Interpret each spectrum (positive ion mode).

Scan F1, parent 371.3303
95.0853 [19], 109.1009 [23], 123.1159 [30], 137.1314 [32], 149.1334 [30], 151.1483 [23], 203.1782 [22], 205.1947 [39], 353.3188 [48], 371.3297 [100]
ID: Ion C26H43O+, likely [M+H]+ of C26H42O; structure open. tR 12.4 min.
Peaks: 95.0853 C7H11+ | 109.1009 C8H13+ | 151.1483 C11H19+ | 205.1947 C15H25+ loss of C11H18O | 353.3188 C26H41+ loss of H2O | 371.3297 C26H43O+ (precursor)

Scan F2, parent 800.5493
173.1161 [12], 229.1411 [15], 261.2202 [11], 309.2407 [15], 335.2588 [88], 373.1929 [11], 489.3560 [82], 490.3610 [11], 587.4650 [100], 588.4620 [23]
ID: Formula: undetermined. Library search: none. tR 12.6 min.

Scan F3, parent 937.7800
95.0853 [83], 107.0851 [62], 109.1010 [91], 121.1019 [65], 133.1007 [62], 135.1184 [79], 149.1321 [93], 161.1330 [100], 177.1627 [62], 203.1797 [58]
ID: By mass alone: 109.1010 C8H13+, 107.0851 C8H11+, 95.0853 C7H11+. Formula: undetermined. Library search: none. tR 12.0 min.

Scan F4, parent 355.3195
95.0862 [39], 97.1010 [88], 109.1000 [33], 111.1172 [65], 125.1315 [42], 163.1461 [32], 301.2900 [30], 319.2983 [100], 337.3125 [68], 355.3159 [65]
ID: Neutral losses: 2 H2O to 319.2983. By mass alone: 111.1172 C8H15+, 97.1010 C7H13+, 95.0862 C7H11+. Formula: undetermined. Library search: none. tR 12.2 min.

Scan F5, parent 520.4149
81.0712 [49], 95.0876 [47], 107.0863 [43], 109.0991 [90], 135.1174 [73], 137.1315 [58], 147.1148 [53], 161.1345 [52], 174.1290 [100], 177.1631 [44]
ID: Ion formula C35H54NO2+; adduct and structure open. tR 12.1 min.

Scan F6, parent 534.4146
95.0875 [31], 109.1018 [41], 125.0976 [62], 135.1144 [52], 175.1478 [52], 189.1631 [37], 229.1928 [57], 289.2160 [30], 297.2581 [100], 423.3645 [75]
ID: By mass alone: 109.1018 C8H13+. Formula: undetermined. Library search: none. tR 12.2 min.

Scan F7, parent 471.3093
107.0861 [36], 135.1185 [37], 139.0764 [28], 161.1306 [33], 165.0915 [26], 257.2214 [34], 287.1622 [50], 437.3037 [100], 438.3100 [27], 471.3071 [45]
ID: By mass alone: 165.0915 C10H13O2+, 107.0861 C8H11+. Formula: undetermined. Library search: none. tR 12.1 min.

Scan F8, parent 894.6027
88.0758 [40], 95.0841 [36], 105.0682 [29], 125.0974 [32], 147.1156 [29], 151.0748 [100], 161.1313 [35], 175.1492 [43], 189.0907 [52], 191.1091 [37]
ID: By mass alone: 88.0758 C4H10NO+. Formula: undetermined. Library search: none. tR 12.6 min.

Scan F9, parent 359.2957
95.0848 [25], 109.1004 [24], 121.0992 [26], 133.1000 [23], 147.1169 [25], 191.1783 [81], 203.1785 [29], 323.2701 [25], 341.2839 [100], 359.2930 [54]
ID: Tentative composition C24H39O2+. Possibly formed in the source. tR 12.0 min.
Peaks: 95.0848 C7H11+ | 109.1004 C8H13+ | 341.2839 C24H37O+ loss of H2O | 359.2930 C24H39O2+ (precursor)

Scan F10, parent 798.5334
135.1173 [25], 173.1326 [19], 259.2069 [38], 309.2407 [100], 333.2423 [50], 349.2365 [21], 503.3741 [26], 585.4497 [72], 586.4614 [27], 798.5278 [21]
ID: By mass alone: 173.1326 C13H17+. Formula: undetermined. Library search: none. tR 12.1 min.

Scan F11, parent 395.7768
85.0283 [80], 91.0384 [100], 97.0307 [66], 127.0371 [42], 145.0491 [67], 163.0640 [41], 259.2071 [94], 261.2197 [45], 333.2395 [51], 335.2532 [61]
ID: By mass alone: 91.0384 C3H7O3+, 85.0283 C4H5O2+. Formula: undetermined. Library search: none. tR 12.5 min.

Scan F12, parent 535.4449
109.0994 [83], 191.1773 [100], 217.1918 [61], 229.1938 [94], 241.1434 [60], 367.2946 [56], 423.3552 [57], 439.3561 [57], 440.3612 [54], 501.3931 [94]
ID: Formula: undetermined. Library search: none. tR 12.4 min.

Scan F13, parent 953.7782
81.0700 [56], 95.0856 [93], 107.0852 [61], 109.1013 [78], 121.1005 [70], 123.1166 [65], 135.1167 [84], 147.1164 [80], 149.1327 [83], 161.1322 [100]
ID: By mass alone: 109.1013 C8H13+, 107.0852 C8H11+, 95.0856 C7H11+, 81.0700 C6H9+. Formula: undetermined. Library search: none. tR 12.0 min.

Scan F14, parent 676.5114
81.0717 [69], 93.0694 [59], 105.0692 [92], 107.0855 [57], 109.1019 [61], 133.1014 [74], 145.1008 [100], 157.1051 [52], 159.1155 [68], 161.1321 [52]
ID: By mass alone: 145.1008 C11H13+, 107.0855 C8H11+, 105.0692 C8H9+, 93.0694 C7H9+. Formula: undetermined. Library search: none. tR 12.1 min.

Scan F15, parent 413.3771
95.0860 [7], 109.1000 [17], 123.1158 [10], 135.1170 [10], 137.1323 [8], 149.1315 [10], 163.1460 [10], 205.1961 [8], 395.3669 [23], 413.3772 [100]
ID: Tentative composition C29H49O+. Possibly formed in the source. tR 12.0 min.

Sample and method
Source given for the study: eudicotyledons
MS platform: Maxis II q-TOF
Preparation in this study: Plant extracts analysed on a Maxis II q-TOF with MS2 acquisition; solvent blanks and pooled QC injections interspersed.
Data set: Various plant parts
